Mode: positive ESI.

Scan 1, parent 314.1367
91.0546;29 C7H7+ benzyl/tropylium
149.0232;13 C8H5O3+
268.0965;100 C16H14NO3+ (C2H6O lost)
269.0999;16
286.1071;31 C16H16NO4+ (C2H4 lost)
287.1100;5
-> [M+H]+ of C18H19NO4, probably Coumarin 314, CCOC(=O)c1cc2cc3c4c(c2oc1=O)CCCN4CCC3. Estimated probability 0.88. RT = 9.0 min.
Ranked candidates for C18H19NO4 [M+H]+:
0.88 Coumarin 314, CCOC(=O)c1cc2cc3c4c(c2oc1=O)CCCN4CCC3
0.12 none of these

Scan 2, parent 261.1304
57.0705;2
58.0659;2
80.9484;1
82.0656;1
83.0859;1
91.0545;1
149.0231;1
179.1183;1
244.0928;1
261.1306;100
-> Small ions: 91.0545 C7H7+, 83.0859 C6H11+, 58.0659 C3H8N+, 57.0705 C4H9+. Commonly read as 91.0545 (benzyl or tropylium), though other structures fit. No confident formula. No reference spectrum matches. RT = 9.0 min

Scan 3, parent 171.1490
57.0706;8 C4H9+
72.0449;31 C3H6NO+ (C6H13N lost)
83.0860;8 C6H11+ (C3H8N2O lost)
89.0713;62 C3H9N2O+ (C6H10 lost)
92.0498;10 C6H6N+ (C3H13NO lost)
93.0575;9 C6H7N+•
116.0529;3
171.1489;100 C9H19N2O+ precursor
-> Tentatively 3-Cyclohexyl-1,1-dimethylurea, CN(C)C(=O)NC1CCCCC1 (C9H18N2O, [M+H]+). Estimated probability 0.53. RT = 9.0 min.
Ranked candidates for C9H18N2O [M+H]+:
0.53 3-Cyclohexyl-1,1-dimethylurea, CN(C)C(=O)NC1CCCCC1
0.47 none of these

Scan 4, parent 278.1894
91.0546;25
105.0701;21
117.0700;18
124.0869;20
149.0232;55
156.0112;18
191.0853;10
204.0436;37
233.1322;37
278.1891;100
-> Composition C20H24N+; not identified further. RT = 9.1 min

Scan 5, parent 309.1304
57.0706;3 C4H9+
59.0498;2 C3H7O+
69.0704;4 C5H9+
81.0703;2 C6H9+
83.0859;4 C6H11+
95.0858;2 C7H11+
97.1015;4 C7H13+
275.2731;3
293.2835;3
309.1303;100 C11H21N2O8+ precursor
-> Ion formula probably C11H21N2O8+. The call may need more than this one scan. Estimated probability 0.62. RT = 9.1 min.
Ranked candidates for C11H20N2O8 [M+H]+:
0.26 NC(=O)CCC(NCC(=O)C(O)C(O)C(O)CO)C(=O)O
0.74 none of these

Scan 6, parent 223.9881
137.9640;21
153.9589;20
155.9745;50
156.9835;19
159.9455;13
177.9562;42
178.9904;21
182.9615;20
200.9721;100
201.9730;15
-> Reads as inorganic or metal-containing ion. Estimated probability 0.80. RT = 9.1 min

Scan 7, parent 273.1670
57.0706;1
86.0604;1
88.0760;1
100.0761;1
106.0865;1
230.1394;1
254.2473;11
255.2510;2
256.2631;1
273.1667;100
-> Small ions: 106.0865 C4H12NO2+, 100.0761 C5H10NO+, 88.0760 C4H10NO+, 86.0604 C4H8NO+, 57.0706 C4H9+. No confident formula. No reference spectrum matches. RT = 9.2 min

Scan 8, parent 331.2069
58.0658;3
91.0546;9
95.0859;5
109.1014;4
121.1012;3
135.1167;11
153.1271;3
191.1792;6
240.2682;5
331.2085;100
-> Small ions: 135.1167 C10H15+, 121.1012 C9H13+, 109.1014 C8H13+, 95.0859 C7H11+, 91.0546 C7H7+, 58.0658 C3H8N+. Commonly read as 91.0546 (benzyl or tropylium), though other structures fit. No confident formula. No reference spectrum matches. RT = 9.3 min

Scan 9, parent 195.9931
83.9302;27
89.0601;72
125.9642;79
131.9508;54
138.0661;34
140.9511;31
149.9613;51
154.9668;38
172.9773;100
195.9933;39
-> Reads as inorganic or metal-containing ion. Estimated probability 0.80. RT = 9.3 min

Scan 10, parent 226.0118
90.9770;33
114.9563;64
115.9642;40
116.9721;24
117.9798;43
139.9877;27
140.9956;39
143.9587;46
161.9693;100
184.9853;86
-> Reads as inorganic or metal-containing ion. Estimated probability 0.80. RT = 9.3 min

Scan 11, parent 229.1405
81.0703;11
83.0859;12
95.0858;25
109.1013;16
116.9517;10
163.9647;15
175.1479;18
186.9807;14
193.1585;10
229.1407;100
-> No confident formula. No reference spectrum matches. RT = 9.4 min

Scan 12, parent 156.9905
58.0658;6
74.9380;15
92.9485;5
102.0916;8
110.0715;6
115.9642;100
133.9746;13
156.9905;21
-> Reads as inorganic or metal-containing ion. Estimated probability 0.80. RT = 9.4 min

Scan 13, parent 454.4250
57.0706;21 C4H9+
71.0861;20 C5H11+
85.1016;14 C6H13+
138.1276;35 C9H16N+
166.1224;22 C10H16NO+
184.1330;100 C10H18NO2+
185.1365;8
270.3151;25 C18H40N+
436.4144;50 C28H54NO2+ (H2O lost)
437.4178;14
-> [M+H]+ of C28H55NO3; probably 10-(octadecylamino)-10-oxodecanoic acid, CCCCCCCCCCCCCCCCCCNC(=O)CCCCCCCCC(=O)O or a near isomer. Likely class: Fatty Acyls. Estimated probability 0.74. RT = 9.4 min.
Ranked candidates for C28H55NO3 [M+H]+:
0.74 10-(octadecylamino)-10-oxodecanoic acid, CCCCCCCCCCCCCCCCCCNC(=O)CCCCCCCCC(=O)O
0.26 none of these

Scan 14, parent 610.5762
255.2313;16 C16H31O2+
283.2625;100 C18H35O2+
284.2660;14
311.2937;15 C20H39O2+
610.5760;20 C38H76NO4+ precursor
-> Composition C38H76NO4+; not identified further. Estimated probability 1.00. RT = 9.4 min.
Ranked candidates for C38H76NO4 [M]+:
0.30 bis(2-hexadecanoyloxyethyl)-dimethylazanium, CCCCCCCCCCCCCCCC(=O)OCC[N+](C)(C)CCOC(=O)CCCCCCCCCCCCCCC
0.70 none of these

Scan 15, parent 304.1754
67.0548;9 C5H7+
81.0703;18 C6H9+
93.0702;12 C7H9+
95.0858;19 C7H11+
107.0857;12 C8H11+
109.1013;12 C8H13+
113.0598;100 C6H9O2+
121.1012;23 C9H13+
135.1167;26 C10H15+
149.1322;16 C11H17+
-> Tentatively C=C(C)C(=O)OCCOCCOCCOC(=O)C(=C)C (C14H22O6, [M+NH4]+). Likely class: Carboxylic acids and derivatives. Estimated probability 0.68. RT = 9.4 min.
Ranked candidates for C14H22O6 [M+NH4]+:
0.68 C=C(C)C(=O)OCCOCCOCCOC(=O)C(=C)C
0.32 none of these

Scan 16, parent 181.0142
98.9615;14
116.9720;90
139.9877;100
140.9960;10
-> Reads as inorganic or metal-containing ion. Estimated probability 0.80. RT = 9.5 min

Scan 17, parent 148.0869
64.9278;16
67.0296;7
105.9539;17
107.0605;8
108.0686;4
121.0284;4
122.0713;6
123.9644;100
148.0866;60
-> Ion formula probably C8H10N3+. Some main peaks are unassigned, so the spectrum may be mixed. RT = 9.5 min

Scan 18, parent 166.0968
59.0610;10 C2H7N2+
83.0608;18 C4H7N2+ (C4H5NO lost)
84.0448;8 C4H6NO+ (C4H6N2 lost)
107.0605;14 C6H7N2+ (C2H5NO lost)
124.0869;100 C6H10N3+ (C2H2O lost)
125.0711;8 C6H9N2O+ (C2H3N lost)
125.0820;46
142.9668;12
148.0866;26 C8H10N3+ (H2O lost)
166.0971;66 C8H12N3O+ precursor
-> Likely formula C8H11N3O ([M+H]+, ion C8H12N3O+). Estimated probability 0.88. RT = 9.5 min.
Ranked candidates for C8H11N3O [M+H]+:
0.09 N-(2,5-dimethylpyrimidin-4-yl)acetamide, CC(=O)Nc1nc(C)ncc1C (in silico)
0.04 CC(=O)Nc1cnc(C)nc1C (in silico)
0.04 CC(=O)Nc1nc(C)cnc1C (in silico)
0.83 none of these

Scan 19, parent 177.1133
58.0658;21 C3H8N+
88.0219;17
95.0607;14 C5H7N2+ (C4H6N2 lost)
97.0399;10
110.0715;12 C5H8N3+ (C4H5N lost)
119.0492;41
136.0867;19 C7H10N3+ (C2H3N lost)
137.0820;100 C6H9N4+ (C3H4 lost)
138.1023;15 C7H12N3+ (C2HN lost)
155.9745;26
-> Ion formula probably C9H13N4+. Estimated probability 0.88. RT = 9.5 min

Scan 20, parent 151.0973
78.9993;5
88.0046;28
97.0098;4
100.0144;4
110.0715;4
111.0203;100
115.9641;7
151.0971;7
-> Ion formula probably C7H11N4+. Some main peaks are unassigned, so the spectrum may be mixed. RT = 9.5 min

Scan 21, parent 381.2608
57.0705;2 C4H9+
69.0704;3 C5H9+
83.0859;3 C6H11+
95.0858;2 C7H11+
97.1015;2 C7H13+
171.0625;29 C6H12NaO4+
173.0782;5 C6H14NaO4+
339.3445;6
340.3559;5
381.2606;100 C20H38NaO5+ precursor
-> Ion formula probably C20H38NaO5+. Another ion of the same compound would help confirm this. Estimated probability 0.81. RT = 9.5 min

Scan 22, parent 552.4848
57.0705;23 C4H9+
59.0498;7 C3H7O+
71.0860;25 C5H11+
85.1015;20 C6H13+
89.0601;100
97.1015;7 C7H13+
133.0858;51
177.1119;16
283.1744;16 C12H27O7+
535.4554;13 C30H63O7+ (NH3 lost)
-> Tentatively CCCCCCCCCCCCCCCCCCOCCOCCOCCOCCOCCOCCO or a related isomer (C30H62O7, [M+NH4]+). Likely class: Organooxygen compounds. Estimated probability 0.66. RT = 9.5 min.
Ranked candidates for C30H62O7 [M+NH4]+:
0.66 CCCCCCCCCCCCCCCCCCOCCOCCOCCOCCOCCOCCO
0.34 none of these

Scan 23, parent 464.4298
57.0706;27 C4H9+
71.0861;26 C5H11+
85.1016;19 C6H13+
89.0601;100
133.0858;38
171.1378;11 C10H19O2+
177.1119;10
195.1226;33 C8H19O5+
385.2937;8
447.4040;31 C26H55O5+ (NH3 lost)
-> Tentatively 2-[2-[2-(2-octadecoxyethoxy)ethoxy]ethoxy]ethanol, CCCCCCCCCCCCCCCCCCOCCOCCOCCOCCO or a related isomer (C26H54O5, [M+NH4]+). Likely class: Organooxygen compounds. Estimated probability 0.66. RT = 9.6 min.
Ranked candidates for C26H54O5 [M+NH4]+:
0.66 2-[2-[2-(2-octadecoxyethoxy)ethoxy]ethoxy]ethanol, CCCCCCCCCCCCCCCCCCOCCOCCOCCOCCO
0.34 none of these

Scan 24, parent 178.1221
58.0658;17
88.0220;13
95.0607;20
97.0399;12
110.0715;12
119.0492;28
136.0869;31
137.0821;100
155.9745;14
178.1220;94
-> Composition C11H16NO+; not identified further. RT = 9.6 min

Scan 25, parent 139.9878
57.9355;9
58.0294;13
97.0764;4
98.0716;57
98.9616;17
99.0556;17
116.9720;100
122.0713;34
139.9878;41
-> No confident formula. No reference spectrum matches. RT = 9.6 min

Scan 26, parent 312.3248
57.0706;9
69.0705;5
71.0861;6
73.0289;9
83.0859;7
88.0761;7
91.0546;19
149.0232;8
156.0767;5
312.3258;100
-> Composition C20H42NO+; not identified further. RT = 9.7 min

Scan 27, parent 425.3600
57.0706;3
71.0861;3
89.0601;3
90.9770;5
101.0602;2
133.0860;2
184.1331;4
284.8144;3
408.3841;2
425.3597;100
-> Ion formula probably C24H50NaO4+. Another ion of the same compound would help confirm this. RT = 9.7 min

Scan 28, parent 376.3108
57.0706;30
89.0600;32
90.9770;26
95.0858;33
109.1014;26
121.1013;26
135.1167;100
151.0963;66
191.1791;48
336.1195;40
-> Small ions: 135.1167 C10H15+, 121.1013 C9H13+, 109.1014 C8H13+, 95.0858 C7H11+, 89.0600 C4H9O2+, 57.0706 C4H9+. Commonly read as 89.0600 (polyethylene glycol unit), though other structures fit. No confident formula. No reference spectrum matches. RT = 9.7 min

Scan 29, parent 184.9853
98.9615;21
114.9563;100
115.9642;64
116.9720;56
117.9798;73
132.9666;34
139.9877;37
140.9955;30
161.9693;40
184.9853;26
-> Reads as inorganic or metal-containing ion. Estimated probability 0.80. RT = 9.7 min

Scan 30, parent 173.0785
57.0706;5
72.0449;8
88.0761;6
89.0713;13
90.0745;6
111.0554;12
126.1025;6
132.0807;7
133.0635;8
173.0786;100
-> Small ions: 111.0554 C5H7N2O+, 57.0706 C4H9+. No confident formula. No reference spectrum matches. RT = 9.8 min

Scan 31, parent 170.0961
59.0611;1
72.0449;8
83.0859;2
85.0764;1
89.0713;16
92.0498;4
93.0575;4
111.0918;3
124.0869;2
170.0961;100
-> Composition C12H12N+; not identified further. RT = 9.8 min

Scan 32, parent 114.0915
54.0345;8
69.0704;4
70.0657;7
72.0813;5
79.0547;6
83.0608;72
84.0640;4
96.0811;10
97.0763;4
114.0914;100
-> Likely formula C6H11NO ([M+H]+, ion C6H12NO+). RT = 9.8 min

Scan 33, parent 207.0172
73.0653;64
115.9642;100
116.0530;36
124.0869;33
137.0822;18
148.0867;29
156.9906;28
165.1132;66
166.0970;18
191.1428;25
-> No confident formula. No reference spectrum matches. RT = 9.8 min

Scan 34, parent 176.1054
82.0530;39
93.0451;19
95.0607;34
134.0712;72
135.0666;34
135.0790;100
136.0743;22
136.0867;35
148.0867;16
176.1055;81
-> Small ions: 148.0867 C8H10N3+, 136.0867 C7H10N3+, 135.0666 C6H7N4+, 134.0712 C7H8N3+. No confident formula. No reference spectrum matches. RT = 9.9 min

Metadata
Mass spectrometer: Q Exactive
Preparation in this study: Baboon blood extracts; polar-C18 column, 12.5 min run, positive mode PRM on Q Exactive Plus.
This injection: run type: standard; method: polar-C18, positive PRM, Q Exactive Plus
Project: Massive UTEP BB Pos PRM 04192019
